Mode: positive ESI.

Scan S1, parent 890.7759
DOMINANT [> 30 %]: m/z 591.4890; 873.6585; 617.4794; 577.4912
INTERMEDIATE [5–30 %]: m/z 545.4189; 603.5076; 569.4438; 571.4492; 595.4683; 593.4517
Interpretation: Tentative composition C55H104NO7+. This scan alone may not settle the call. tR 1543 s.

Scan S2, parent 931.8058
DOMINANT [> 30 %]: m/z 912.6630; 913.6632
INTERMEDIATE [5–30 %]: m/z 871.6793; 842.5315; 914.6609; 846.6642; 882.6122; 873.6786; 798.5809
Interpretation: Tentative composition C57H107N2O7+. Another ion of the same compound would help confirm this. tR 1546 s.

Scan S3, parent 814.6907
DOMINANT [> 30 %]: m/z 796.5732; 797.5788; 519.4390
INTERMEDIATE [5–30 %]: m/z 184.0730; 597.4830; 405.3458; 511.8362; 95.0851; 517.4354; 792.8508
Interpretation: Tentative composition C51H92NO6+. tR 1535 s.

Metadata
Source: Homo sapiens
Run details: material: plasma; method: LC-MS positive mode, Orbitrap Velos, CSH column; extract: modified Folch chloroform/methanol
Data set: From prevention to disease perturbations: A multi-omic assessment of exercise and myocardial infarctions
